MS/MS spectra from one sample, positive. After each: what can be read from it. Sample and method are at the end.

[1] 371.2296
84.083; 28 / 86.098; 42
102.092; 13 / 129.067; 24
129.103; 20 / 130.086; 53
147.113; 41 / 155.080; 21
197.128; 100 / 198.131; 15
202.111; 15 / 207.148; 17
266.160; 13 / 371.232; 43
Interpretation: Ion formula C17H31N4O5+; adduct and structure open. This scan alone may not settle the call. Observed at 1.6 min.
Peaks: 84.083 C5H10N+; 86.098 C5H12N+; 102.092 C5H12NO+; 129.067 C5H9N2O2+; 129.103 C6H13N2O+; 130.086 C6H12NO2+; 147.113 C6H15N2O2+; 197.128 C10H17N2O2+; 371.232 C17H31N4O5+ precursor

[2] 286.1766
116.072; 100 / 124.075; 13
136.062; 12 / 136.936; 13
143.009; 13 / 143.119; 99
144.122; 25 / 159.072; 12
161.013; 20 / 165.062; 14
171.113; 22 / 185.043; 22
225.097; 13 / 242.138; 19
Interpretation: Likely formula C13H23N3O4 ([M+H]+, ion C13H24N3O4+). Observed at 1.6 min.
Ranked candidates for C13H23N3O4 [M+H]+: 15% Val-Ala-Pro, CC(NC(=O)C(N)C(C)C)C(=O)N1CCCC1C(=O)O; 14% Gly-Leu-Pro, CC(C)CC(NC(=O)CN)C(=O)N1CCCC1C(=O)O; 12% Gly-Ile-Pro, CCC(C)C(NC(=O)CN)C(=O)N1CCCC1C(=O)O; 10% Ala-Val-Pro, CC(N)C(=O)NC(C(=O)N1CCCC1C(=O)O)C(C)C; 49% not listed
Peaks: 116.072 C5H10NO2+; 124.075 C7H10NO+; 136.062 C4H10NO4+; 143.009 C4H3N2O4+; 143.119 C7H15N2O+; 171.113 C8H15N2O2+

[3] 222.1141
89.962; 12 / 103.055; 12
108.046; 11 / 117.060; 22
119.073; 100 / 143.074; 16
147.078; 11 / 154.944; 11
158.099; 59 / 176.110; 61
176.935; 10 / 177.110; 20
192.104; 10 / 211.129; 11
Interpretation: Likely formula C12H15NO3 ([M+H]+, ion C12H16NO3+). Observed at 1.7 min.
Peaks: 103.055 C8H7+; 108.046 C6H6NO+; 158.099 C11H12N+ loss of CH2O2 + H2O; 176.110 C11H14NO+ loss of CH2O2; 192.104 C11H14NO2+ loss of CH2O

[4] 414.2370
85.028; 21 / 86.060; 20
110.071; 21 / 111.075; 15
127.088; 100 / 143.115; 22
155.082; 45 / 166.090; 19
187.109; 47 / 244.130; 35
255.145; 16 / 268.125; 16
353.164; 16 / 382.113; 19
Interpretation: Ion formula probably C18H32N5O6+. This scan alone may not settle the call. Observed at 1.7 min.
Peaks: 86.060 C4H8NO+; 110.071 C5H8N3+; 127.088 C6H11N2O+; 155.082 C7H11N2O2+; 187.109 C8H15N2O3+; 244.130 C10H18N3O4+; 268.125 C7H18N5O6+

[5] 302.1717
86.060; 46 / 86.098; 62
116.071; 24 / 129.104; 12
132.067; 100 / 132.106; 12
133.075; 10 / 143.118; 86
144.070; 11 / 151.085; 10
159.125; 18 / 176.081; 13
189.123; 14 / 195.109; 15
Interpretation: Ion formula probably C13H24N3O5+. Observed at 1.7 min.
Ranked candidates for C13H23N3O5 [M+H]+: 15% CC(C)CC(NC(=O)CN)C(=O)N1CC(O)CC1C(=O)O; 85% not listed
Peaks: 86.060 C4H8NO+; 86.098 C5H12N+; 116.071 C5H10NO2+; 129.104 C6H13N2O+; 132.067 C5H10NO3+; 143.118 C7H15N2O+; 189.123 C8H17N2O3+

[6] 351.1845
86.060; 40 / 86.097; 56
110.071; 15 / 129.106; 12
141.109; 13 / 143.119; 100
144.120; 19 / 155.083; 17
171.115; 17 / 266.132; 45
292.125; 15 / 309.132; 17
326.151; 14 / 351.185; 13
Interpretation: Ion formula probably C19H28ClN2O2+. This scan alone may not settle the call. Observed at 1.8 min.
Peaks: 86.060 C4H8NO+; 86.097 C5H12N+; 143.119 C7H15N2O+; 155.083 C7H11N2O2+; 171.115 C8H15N2O2+; 266.132 C15H21ClNO+ loss of C4H7NO; 351.185 C19H28ClN2O2+ precursor

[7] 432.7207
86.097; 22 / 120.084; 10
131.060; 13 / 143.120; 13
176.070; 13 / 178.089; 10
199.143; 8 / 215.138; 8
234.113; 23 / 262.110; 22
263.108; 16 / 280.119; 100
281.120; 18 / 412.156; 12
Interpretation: Fragments with one fitting formula: 143.120 C7H15N2O+, 86.097 C5H12N+. Often a marker: 86.097 (leucine or isoleucine immonium); isomers are possible. No formula scored well. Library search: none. Observed at 1.8 min.

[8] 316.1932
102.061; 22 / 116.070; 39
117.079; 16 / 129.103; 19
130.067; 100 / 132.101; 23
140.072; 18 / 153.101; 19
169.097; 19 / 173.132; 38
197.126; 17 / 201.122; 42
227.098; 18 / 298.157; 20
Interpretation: Fragments with one fitting formula: 130.067 C9H8N+. Often a marker: 130.067 (indole methylene); isomers are possible. No formula scored well. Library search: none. Observed at 1.8 min.

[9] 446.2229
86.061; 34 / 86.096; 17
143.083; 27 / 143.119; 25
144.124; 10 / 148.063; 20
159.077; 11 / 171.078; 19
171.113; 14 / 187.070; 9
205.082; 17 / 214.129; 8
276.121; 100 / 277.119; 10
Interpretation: Likely formula C18H31N5O8 ([M+H]+, ion C18H32N5O8+). Observed at 1.8 min.
Peaks: 86.061 C4H8NO+; 86.096 C5H12N+; 143.083 C6H11N2O2+; 143.119 C7H15N2O+; 148.063 C6H6N5+; 159.077 C6H11N2O3+; 171.078 C7H11N2O3+; 171.113 C8H15N2O2+; 276.121 C10H18N3O6+

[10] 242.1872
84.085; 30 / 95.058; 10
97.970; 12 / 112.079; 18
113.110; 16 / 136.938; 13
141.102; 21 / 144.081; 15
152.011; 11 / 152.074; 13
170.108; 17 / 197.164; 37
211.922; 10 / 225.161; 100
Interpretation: Ion formula probably C12H24N3O2+. This scan alone may not settle the call. Observed at 1.8 min.

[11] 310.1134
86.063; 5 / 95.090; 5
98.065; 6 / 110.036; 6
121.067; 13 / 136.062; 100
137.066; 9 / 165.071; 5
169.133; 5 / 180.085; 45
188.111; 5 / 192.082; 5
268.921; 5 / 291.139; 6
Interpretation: Likely formula C12H15N5O5 ([M+H]+, ion C12H16N5O5+). This scan alone may not settle the call. Observed at 1.9 min.
Ranked candidates for C12H15N5O5 [M+H]+: 13% CCOC(=O)C1OC(n2cnc3c(N)ncnc32)C(O)C1O; 11% CC(=O)OCC1OC(n2cnc3c(N)ncnc32)C(O)C1O; 4% CC(=O)OC1C(O)C(CO)OC1n1cnc2c(N)ncnc21; 72% not listed
Peaks: 110.036 C4H4N3O+; 121.067 C8H9O+

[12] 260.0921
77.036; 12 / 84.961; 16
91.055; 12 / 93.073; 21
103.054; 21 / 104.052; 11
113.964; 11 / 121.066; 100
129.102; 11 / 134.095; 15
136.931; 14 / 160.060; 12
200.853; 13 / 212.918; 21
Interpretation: Likely formula C14H13NO4 ([M+H]+, ion C14H14NO4+). Observed at 1.9 min.

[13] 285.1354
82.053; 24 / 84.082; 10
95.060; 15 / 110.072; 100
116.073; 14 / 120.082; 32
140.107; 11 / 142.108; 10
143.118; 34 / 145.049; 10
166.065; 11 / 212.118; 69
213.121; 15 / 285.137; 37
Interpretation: [M+H]+ of C15H16N4O2; a weak lead is CYCLO(-HIS-PHE), O=C1NC(Cc2cnc[nH]2)C(=O)NC1Cc1ccccc1 or something close to it. Observed at 1.9 min.
Ranked candidates for C15H16N4O2 [M+H]+: 57% CYCLO(-HIS-PHE), O=C1NC(Cc2cnc[nH]2)C(=O)NC1Cc1ccccc1; 43% not listed
Peaks: 84.082 C5H10N+; 95.060 C5H7N2+; 110.072 C5H8N3+; 116.073 C5H10NO2+; 120.082 C8H10N+; 212.118 C13H14N3+ loss of C2H3NO2; 285.137 C15H17N4O2+ precursor

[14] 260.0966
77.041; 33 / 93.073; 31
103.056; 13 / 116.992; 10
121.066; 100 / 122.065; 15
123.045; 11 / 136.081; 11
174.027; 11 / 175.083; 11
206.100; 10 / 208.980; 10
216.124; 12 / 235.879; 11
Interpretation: Ion formula probably C11H18NO4S+. Observed at 1.9 min.
Peaks: 103.056 C8H7+; 121.066 C8H9O+; 122.065 C4H12NOS+; 123.045 C7H7O2+; 136.081 C5H14NOS+; 216.124 C10H18NO4+ loss of CS

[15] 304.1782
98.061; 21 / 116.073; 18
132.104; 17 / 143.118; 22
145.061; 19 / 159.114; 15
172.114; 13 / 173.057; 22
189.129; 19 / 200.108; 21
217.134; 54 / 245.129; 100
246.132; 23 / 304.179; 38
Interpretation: Likely formula C15H21N5O2 ([M+H]+, ion C15H22N5O2+). This scan alone may not settle the call. Observed at 2.0 min.
Ranked candidates for C15H21N5O2 [M+H]+: 18% N=C(N)NCCCC1NC(=O)C(Cc2ccccc2)NC1=O; 82% not listed
Peaks: 98.061 C5H8NO+; 116.073 C5H10NO2+; 132.104 C6H14NO2+; 159.114 C7H15N2O2+; 172.114 C12H14N+; 200.108 C13H14NO+; 217.134 C13H17N2O+ loss of C2H5N3O; 304.179 C15H22N5O2+ precursor

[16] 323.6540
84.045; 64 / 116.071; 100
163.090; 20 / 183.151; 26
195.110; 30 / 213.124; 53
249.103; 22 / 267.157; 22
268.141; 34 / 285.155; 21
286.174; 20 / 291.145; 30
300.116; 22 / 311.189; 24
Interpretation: Fragments with one fitting formula: 116.071 C5H10NO2+, 84.045 C4H6NO+. Often a marker: 84.045 (glutamate or glutamine fragment); isomers are possible. No formula scored well. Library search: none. Observed at 2.0 min.

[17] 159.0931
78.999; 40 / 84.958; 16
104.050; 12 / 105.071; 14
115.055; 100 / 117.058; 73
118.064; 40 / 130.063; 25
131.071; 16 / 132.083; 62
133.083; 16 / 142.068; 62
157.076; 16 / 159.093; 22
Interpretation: Ion formula C10H11N2+; adduct and structure open. This scan alone may not settle the call. Observed at 2.0 min.
Peaks: 104.050 C7H6N+ loss of C3H5N; 105.071 C8H9+ loss of C2H2N2; 115.055 C9H7+ loss of CH4N2; 132.083 C9H10N+ loss of HCN; 159.093 C10H11N2+ precursor

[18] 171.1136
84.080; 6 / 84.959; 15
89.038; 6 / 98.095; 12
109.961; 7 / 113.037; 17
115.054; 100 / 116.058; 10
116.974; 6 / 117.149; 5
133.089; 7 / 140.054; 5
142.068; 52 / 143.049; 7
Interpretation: Ion formula probably C8H15N2O2+. Much of the strong signal is not assigned to this ion. Observed at 2.1 min.

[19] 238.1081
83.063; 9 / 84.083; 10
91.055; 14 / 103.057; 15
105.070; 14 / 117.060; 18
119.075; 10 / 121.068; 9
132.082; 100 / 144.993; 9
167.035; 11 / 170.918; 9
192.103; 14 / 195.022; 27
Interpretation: Likely formula C12H15NO4 ([M+H]+, ion C12H16NO4+). Observed at 2.1 min.
Peaks: 84.083 C5H10N+; 91.055 C7H7+; 105.070 C8H9+; 132.082 C9H10N+; 167.035 C8H7O4+ loss of C4H9N; 192.103 C11H14NO2+ loss of CH2O2

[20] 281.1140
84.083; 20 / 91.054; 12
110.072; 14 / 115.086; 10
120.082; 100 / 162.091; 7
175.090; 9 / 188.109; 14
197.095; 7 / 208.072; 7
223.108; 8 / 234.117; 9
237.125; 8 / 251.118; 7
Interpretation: Ion formula probably C13H17N2O5+. Observed at 2.2 min.
Ranked candidates for C13H16N2O5 [M+H]+: 23% H-phe-asp-oh, NC(Cc1ccccc1)C(=O)NC(CC(=O)O)C(=O)O; 14% Asp-Phe, NC(CC(=O)O)C(=O)NC(Cc1ccccc1)C(=O)O; 63% not listed
Peaks: 91.054 C7H7+; 120.082 C8H10N+; 162.091 C10H12NO+; 188.109 C12H14NO+ loss of CH3NO4; 197.095 C9H13N2O3+ loss of C4H4O2; 223.108 C11H15N2O3+ loss of C2H2O2; 237.125 C12H17N2O3+ loss of CO2

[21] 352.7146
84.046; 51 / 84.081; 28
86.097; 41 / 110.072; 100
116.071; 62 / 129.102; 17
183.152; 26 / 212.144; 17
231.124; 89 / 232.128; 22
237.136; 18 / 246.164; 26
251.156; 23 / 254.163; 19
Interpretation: Fragments with one fitting formula: 116.071 C5H10NO2+, 86.097 C5H12N+, 84.081 C5H10N+, 84.046 C4H6NO+. Often a marker: 86.097 (leucine or isoleucine immonium), 84.081 (lysine or pipecolate immonium), 84.046 (glutamate or glutamine fragment); isomers are possible. No formula scored well. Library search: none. Observed at 2.2 min.

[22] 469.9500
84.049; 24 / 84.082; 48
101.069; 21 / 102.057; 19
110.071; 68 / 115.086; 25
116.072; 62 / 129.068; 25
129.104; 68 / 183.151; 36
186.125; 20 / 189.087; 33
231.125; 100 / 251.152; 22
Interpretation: Fragments with one fitting formula: 116.072 C5H10NO2+, 115.086 C5H11N2O+, 102.057 C4H8NO2+, 84.082 C5H10N+. Often a marker: 84.082 (lysine or pipecolate immonium); isomers are possible. No formula scored well. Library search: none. Observed at 2.2 min.

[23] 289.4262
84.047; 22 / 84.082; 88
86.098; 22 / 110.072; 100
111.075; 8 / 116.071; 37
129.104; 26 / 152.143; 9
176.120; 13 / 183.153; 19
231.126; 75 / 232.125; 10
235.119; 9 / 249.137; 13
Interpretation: Fragments with one fitting formula: 86.098 C5H12N+, 84.082 C5H10N+. Often a marker: 86.098 (leucine or isoleucine immonium), 84.082 (lysine or pipecolate immonium); isomers are possible. No formula scored well. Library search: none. Observed at 2.2 min.

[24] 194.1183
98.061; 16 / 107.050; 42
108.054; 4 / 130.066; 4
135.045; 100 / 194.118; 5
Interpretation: Likely formula C11H15NO2 ([M+H]+, ion C11H16NO2+). Observed at 2.2 min.
Peaks: 98.061 C5H8NO+ loss of C6H8O; 107.050 C7H7O+ loss of C4H9NO; 130.066 C9H8N+ loss of C2H8O2; 135.045 C8H7O2+ loss of C3H9N; 194.118 C11H16NO2+ precursor

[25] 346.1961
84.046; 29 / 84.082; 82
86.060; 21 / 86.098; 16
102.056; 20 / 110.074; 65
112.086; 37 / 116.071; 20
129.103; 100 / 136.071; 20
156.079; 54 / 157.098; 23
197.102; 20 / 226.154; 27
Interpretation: Ion formula probably C15H28N3O6+. This scan alone may not settle the call. Observed at 2.2 min.
Peaks: 84.046 C4H6NO+; 84.082 C5H10N+; 86.060 C4H8NO+; 86.098 C5H12N+; 102.056 C4H8NO2+; 112.086 C5H10N3+; 116.071 C5H10NO2+; 129.103 C6H13N2O+; 157.098 C7H13N2O2+

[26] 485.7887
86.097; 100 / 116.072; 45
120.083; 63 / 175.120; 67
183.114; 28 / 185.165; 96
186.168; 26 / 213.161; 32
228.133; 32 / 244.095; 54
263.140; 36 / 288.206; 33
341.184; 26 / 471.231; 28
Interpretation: Fragments with one fitting formula: 120.083 C8H10N+, 116.072 C5H10NO2+, 86.097 C5H12N+. Often a marker: 120.083 (phenylalanine immonium), 86.097 (leucine or isoleucine immonium); isomers are possible. No formula scored well. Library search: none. Observed at 2.5 min.

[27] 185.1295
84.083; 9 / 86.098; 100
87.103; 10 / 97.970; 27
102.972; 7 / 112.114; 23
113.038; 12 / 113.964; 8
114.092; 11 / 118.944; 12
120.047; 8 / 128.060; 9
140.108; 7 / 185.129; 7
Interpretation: Likely formula C9H16N2O2 ([M+H]+, ion C9H17N2O2+). Observed at 2.5 min.
Peaks: 86.098 C5H12N+ loss of C4H5NO2; 112.114 C7H14N+ loss of C2H3NO2; 114.092 C6H12NO+ loss of C3H5NO; 140.108 C8H14NO+ loss of CH3NO; 185.129 C9H17N2O2+ precursor

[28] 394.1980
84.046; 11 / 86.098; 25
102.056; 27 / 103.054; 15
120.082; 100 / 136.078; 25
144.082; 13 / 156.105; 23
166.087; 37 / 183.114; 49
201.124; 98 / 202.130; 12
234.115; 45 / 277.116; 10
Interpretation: Likely Glu-Val-Phe, CC(C)C(NC(=O)C(N)CCC(=O)O)C(=O)NC(Cc1ccccc1)C(=O)O or a close isomer (C19H27N3O6, [M+H]+). Observed at 2.5 min.
Ranked candidates for C19H27N3O6 [M+H]+: 31% Glu-Val-Phe, CC(C)C(NC(=O)C(N)CCC(=O)O)C(=O)NC(Cc1ccccc1)C(=O)O; 4% Val-Glu-Phe, CC(C)C(N)C(=O)NC(CCC(=O)O)C(=O)NC(Cc1ccccc1)C(=O)O; 65% not listed
Peaks: 84.046 C4H6NO+; 86.098 C5H12N+; 102.056 C4H8NO2+; 103.054 C8H7+; 120.082 C8H10N+; 136.078 C8H10NO+; 144.082 C10H10N+; 166.087 C9H12NO2+; 183.114 C9H15N2O2+; 201.124 C9H17N2O3+; 234.115 C13H16NO3+

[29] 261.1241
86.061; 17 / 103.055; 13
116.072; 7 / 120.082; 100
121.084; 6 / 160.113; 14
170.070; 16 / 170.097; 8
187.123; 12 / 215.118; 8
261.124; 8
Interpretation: [M+H]+ of C14H16N2O3; best candidate, uncertain: cyclo(Phe-4-Hyp), O=C1C(Cc2ccccc2)N=C(O)C2CC(O)CN12. Observed at 2.5 min.
Ranked candidates for C14H16N2O3 [M+H]+: 67% cyclo(Phe-4-Hyp), O=C1C(Cc2ccccc2)N=C(O)C2CC(O)CN12; 10% cyclo(-L-Phe-D-6-Hyp), O=C1C(Cc2ccccc2)N=C(O)C2(O)CCCN12; 23% not listed
Peaks: 86.061 C4H8NO+; 103.055 C8H7+; 116.072 C5H10NO2+; 120.082 C8H10N+; 160.113 C11H14N+; 170.097 C12H12N+ loss of C2H5NO3; 187.123 C12H15N2+ loss of C2H2O3; 215.118 C13H15N2O+ loss of CH2O2; 261.124 C14H17N2O3+ precursor

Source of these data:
Organism or sample type: Prevotella veroralis
Instrument: maXis
Preparation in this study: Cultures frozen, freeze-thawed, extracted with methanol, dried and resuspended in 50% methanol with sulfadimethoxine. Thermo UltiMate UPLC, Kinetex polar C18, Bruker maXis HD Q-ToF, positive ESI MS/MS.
Material: bacterial culture
Method: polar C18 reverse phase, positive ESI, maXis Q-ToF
Extract: methanol
Strain: Prevotella veroralis F0319
Time: 72 h anaerobic incubation
Medium: fecal culture medium with bile salts
Title: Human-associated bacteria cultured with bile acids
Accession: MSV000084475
